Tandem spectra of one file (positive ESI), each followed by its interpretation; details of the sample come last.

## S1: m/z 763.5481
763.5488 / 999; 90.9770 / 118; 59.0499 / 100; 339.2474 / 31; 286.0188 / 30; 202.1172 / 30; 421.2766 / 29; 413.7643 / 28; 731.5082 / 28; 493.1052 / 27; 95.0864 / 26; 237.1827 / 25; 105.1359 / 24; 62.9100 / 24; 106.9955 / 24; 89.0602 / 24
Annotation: Low-mass fragments fit 95.0864 C7H11+, 89.0602 C4H9O2+, 59.0499 C3H7O+. Often a marker: 89.0602 (polyethylene glycol unit); isomers are possible. Elutes at 45.1 min.

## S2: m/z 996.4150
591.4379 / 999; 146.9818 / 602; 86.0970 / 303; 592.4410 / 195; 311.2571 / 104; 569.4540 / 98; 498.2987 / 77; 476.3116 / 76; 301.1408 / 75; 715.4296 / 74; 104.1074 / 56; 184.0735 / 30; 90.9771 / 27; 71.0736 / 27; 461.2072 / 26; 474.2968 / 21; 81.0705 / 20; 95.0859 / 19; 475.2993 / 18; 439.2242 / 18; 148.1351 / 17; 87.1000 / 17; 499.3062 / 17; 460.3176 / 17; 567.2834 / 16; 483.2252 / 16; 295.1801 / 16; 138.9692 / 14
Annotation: Low-mass fragments fit 104.1074 C5H14NO+, 86.0970 C5H12N+. Elutes at 49.8 min.

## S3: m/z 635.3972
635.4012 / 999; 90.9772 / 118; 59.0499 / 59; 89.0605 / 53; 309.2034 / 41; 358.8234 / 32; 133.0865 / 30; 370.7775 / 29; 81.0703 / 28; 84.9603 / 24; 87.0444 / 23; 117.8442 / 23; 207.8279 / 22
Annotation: Low-mass fragments fit 133.0865 C6H13O3+, 89.0605 C4H9O2+, 87.0444 C4H7O2+, 81.0703 C6H9+, 59.0499 C3H7O+. Often a marker: 133.0865 (polyethylene glycol unit), 89.0605 (polyethylene glycol unit); isomers are possible. Elutes at 46.8 min.

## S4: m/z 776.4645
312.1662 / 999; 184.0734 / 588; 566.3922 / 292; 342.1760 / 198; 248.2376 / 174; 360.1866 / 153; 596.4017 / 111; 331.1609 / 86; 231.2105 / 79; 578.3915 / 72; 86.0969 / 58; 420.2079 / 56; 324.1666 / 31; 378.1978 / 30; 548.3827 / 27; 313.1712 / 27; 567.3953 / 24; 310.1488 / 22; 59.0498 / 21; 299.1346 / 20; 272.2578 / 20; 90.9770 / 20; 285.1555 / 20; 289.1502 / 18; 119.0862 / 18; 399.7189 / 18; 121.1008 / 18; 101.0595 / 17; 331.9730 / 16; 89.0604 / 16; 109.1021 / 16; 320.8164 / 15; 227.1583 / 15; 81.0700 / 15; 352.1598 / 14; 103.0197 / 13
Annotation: Losses from the precursor: C6H12O6 to 596.4017. Low-mass fragments fit 86.0969 C5H12N+. Elutes at 48.4 min.

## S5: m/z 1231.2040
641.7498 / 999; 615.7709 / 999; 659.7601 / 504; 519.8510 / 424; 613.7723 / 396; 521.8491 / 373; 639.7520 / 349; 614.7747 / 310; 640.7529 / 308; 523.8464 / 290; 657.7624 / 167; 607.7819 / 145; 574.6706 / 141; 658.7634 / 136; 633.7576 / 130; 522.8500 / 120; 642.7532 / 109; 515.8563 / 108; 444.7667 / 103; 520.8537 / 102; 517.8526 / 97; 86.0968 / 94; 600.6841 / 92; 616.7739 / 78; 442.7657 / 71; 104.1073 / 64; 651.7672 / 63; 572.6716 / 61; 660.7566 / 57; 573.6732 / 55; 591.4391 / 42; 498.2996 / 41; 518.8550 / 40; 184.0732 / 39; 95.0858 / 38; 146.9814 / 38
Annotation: Low-mass fragments fit 104.1073 C5H14NO+, 86.0968 C5H12N+. Elutes at 50.0 min.

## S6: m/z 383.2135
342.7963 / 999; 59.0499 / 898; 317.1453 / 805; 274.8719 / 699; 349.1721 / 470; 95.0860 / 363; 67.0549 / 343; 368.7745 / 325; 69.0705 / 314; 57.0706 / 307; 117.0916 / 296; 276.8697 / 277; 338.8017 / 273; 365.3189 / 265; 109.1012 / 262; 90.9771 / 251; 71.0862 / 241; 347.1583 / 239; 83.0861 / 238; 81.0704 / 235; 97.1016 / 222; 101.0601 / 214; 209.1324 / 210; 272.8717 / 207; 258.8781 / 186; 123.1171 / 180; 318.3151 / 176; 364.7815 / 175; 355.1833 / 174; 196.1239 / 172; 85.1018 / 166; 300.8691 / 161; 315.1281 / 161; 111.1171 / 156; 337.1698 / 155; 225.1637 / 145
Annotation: Losses from the precursor: C2H4 to 355.1833. Low-mass fragments fit 123.1171 C9H15+, 117.0916 C6H13O2+, 111.1171 C8H15+, 109.1012 C8H13+, 101.0601 C5H9O2+, 97.1016 C7H13+, 95.0860 C7H11+, 85.1018 C6H13+, 83.0861 C6H11+, 81.0704 C6H9+, 71.0862 C5H11+, 69.0705 C5H9+, 67.0549 C5H7+, 59.0499 C3H7O+, 57.0706 C4H9+. Elutes at 44.7 min.

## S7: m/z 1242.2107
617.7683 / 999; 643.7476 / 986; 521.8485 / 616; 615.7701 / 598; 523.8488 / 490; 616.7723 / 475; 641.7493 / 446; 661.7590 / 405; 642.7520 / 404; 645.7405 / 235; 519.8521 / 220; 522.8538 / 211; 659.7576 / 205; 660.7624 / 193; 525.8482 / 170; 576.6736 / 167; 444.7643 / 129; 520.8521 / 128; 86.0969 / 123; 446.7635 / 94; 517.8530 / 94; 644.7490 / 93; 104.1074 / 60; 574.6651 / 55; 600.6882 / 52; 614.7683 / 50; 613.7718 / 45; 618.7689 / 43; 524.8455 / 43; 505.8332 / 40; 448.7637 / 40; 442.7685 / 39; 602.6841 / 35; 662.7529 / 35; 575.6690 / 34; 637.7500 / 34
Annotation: Low-mass fragments fit 104.1074 C5H14NO+, 86.0969 C5H12N+. Elutes at 49.6 min.

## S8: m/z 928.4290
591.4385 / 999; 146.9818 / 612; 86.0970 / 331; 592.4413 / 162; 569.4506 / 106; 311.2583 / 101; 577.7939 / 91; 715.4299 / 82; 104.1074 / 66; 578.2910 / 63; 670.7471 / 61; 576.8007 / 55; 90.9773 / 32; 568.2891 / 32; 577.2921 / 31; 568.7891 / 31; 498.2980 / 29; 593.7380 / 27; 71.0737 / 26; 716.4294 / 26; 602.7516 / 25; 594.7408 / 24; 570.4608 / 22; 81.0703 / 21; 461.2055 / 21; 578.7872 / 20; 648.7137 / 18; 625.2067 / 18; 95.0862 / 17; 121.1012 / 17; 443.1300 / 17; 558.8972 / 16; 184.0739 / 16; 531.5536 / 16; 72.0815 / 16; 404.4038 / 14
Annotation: Low-mass fragments fit 104.1074 C5H14NO+, 86.0970 C5H12N+. Elutes at 49.7 min.

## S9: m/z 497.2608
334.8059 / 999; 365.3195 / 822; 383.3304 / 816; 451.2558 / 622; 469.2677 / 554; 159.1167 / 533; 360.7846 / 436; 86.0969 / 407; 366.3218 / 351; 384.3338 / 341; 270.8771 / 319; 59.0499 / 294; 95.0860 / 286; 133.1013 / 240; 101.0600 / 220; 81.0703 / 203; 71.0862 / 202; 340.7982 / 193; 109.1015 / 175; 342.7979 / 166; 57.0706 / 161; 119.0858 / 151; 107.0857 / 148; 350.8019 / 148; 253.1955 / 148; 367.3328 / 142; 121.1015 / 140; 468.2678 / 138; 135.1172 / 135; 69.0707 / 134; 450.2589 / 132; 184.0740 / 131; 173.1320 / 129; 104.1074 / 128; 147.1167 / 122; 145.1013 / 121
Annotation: Losses from the precursor: CO to 469.2677, CH2O2 to 451.2558. Low-mass fragments fit 145.1013 C11H13+, 135.1172 C10H15+, 133.1013 C10H13+, 121.1015 C9H13+, 119.0858 C9H11+, 109.1015 C8H13+, 107.0857 C8H11+, 104.1074 C5H14NO+, 101.0600 C5H9O2+, 95.0860 C7H11+, 86.0969 C5H12N+, 81.0703 C6H9+, 71.0862 C5H11+, 69.0707 C5H9+, 59.0499 C3H7O+, 57.0706 C4H9+. Elutes at 48.7 min.

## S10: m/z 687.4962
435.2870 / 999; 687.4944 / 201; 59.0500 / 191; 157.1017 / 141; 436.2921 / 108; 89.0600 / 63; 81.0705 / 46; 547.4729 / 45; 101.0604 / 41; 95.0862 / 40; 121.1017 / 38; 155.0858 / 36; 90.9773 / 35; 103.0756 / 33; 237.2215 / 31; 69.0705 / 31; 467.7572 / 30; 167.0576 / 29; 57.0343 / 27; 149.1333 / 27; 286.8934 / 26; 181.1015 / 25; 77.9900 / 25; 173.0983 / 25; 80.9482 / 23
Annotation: Ion formula probably C38H72O8P+. The call may need more than this one scan. Elutes at 44.4 min.

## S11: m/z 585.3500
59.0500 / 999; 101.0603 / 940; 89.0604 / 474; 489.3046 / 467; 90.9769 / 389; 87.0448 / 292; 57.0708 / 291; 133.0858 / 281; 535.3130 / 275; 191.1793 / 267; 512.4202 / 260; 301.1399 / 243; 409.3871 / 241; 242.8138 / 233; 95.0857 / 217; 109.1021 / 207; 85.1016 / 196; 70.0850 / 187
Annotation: Low-mass fragments fit 109.1021 C8H13+, 101.0603 C5H9O2+, 95.0857 C7H11+, 89.0604 C4H9O2+, 87.0448 C4H7O2+, 85.1016 C6H13+. Often a marker: 89.0604 (polyethylene glycol unit); isomers are possible. Elutes at 49.2 min.

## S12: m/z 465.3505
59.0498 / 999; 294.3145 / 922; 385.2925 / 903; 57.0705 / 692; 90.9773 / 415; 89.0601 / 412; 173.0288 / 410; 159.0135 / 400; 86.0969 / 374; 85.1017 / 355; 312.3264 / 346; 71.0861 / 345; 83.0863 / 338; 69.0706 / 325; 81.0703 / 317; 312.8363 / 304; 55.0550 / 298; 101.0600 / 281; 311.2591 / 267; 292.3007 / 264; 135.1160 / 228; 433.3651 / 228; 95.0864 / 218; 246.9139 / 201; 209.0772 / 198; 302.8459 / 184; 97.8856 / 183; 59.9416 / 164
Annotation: Low-mass fragments fit 101.0600 C5H9O2+, 89.0601 C4H9O2+, 86.0969 C5H12N+, 85.1017 C6H13+, 83.0863 C6H11+, 81.0703 C6H9+, 71.0861 C5H11+, 69.0706 C5H9+, 59.0498 C3H7O+, 57.0705 C4H9+. Often a marker: 89.0601 (polyethylene glycol unit), 86.0969 (leucine or isoleucine immonium); isomers are possible. Elutes at 46.9 min.

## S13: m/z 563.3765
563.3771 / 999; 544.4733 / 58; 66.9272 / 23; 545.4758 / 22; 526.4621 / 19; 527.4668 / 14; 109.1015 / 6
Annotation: Composition C27H56NaO10+; not identified further. This ion alone may not settle the call. Elutes at 44.3 min.

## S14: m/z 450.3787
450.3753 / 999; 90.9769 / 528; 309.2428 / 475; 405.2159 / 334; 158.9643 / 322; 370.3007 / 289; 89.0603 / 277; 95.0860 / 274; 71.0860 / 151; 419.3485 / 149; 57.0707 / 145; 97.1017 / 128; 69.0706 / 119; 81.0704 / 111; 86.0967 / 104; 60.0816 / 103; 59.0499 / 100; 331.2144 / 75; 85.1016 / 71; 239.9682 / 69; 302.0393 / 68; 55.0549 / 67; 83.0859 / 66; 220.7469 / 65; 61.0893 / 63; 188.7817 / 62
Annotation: Low-mass fragments fit 97.1017 C7H13+, 95.0860 C7H11+, 89.0603 C4H9O2+, 86.0967 C5H12N+, 85.1016 C6H13+, 83.0859 C6H11+, 81.0704 C6H9+, 71.0860 C5H11+, 69.0706 C5H9+, 59.0499 C3H7O+, 55.0549 C4H7+. Often a marker: 89.0603 (polyethylene glycol unit), 86.0967 (leucine or isoleucine immonium); isomers are possible. Elutes at 47.0 min.

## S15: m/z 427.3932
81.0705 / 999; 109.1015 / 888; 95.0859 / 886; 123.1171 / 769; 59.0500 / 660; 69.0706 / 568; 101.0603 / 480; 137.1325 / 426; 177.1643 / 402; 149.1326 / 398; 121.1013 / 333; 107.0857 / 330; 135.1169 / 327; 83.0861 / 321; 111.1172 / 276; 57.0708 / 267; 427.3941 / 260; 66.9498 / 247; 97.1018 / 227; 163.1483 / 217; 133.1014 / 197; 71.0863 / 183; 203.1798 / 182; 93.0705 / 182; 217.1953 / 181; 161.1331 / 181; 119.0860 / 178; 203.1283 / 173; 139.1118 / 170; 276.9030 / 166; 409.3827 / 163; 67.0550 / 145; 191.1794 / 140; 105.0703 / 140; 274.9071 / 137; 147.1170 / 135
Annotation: C30H51O+; most likely C30H50O as [M+H]+. No structure assigned. This scan alone may not settle the call. Elutes at 48.6 min.
Chance of each structure for C30H50O [M+H]+: Friedelin, CC1C(=O)CCC2C1(C)CCC1C2(C)CCC2(C)C3CC(C)(C)CCC3(C)CCC12C 35% | Germanicol, CC1(C)C=C2C3CCC4C5(C)CCC(O)C(C)(C)C5CCC4(C)C3(C)CCC2(C)CC1 6% | CC1C(=O)CCC2C1(C)CCC1(C)C3(C)CCC4(C)CCC(C)(C)CC4C3CCC21C 3% | other 56%
Annotated peaks: m/z 57.0708 C4H9+ | m/z 59.0500 C3H7O+ | m/z 67.0550 C5H7+ | m/z 69.0706 C5H9+ | m/z 71.0863 C5H11+ | m/z 81.0705 C6H9+ | m/z 83.0861 C6H11+ | m/z 93.0705 C7H9+ | m/z 95.0859 C7H11+ | m/z 97.1018 C7H13+ | m/z 105.0703 C8H9+ | m/z 107.0857 C8H11+ | m/z 109.1015 C8H13+ | m/z 111.1172 C8H15+ | m/z 119.0860 C9H11+ | m/z 121.1013 C9H13+ | m/z 123.1171 C9H15+ | m/z 133.1014 C10H13+ | m/z 135.1169 C10H15+ | m/z 137.1325 C10H17+ | m/z 139.1118 C9H15O+ | m/z 147.1170 C11H15+ | m/z 149.1326 C11H17+ | m/z 161.1331 C12H17+ | m/z 163.1483 C12H19+ | m/z 177.1643 C13H21+ | m/z 191.1794 C14H23+ | m/z 203.1798 C15H23+ | m/z 217.1953 C16H25+ | m/z 427.3941 C30H51O+ (precursor)

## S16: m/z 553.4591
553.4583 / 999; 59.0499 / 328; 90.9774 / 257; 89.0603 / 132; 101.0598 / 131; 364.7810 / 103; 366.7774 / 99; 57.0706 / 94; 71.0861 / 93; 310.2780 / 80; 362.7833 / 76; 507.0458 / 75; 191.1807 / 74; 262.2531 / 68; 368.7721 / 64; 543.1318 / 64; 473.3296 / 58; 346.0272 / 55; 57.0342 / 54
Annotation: Low-mass fragments fit 101.0598 C5H9O2+, 89.0603 C4H9O2+, 71.0861 C5H11+, 57.0706 C4H9+, 57.0342 C3H5O+. Often a marker: 89.0603 (polyethylene glycol unit); isomers are possible. Elutes at 47.1 min.

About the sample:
Organism or sample type: Bathymodiolus childressi
Mass spectrometer: Q Exactive
Preparation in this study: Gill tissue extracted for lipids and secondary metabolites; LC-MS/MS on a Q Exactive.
Sample metadata: material: gill tissue
Study: Bathymodiolus comp
Keywords: metabolomics
MassIVE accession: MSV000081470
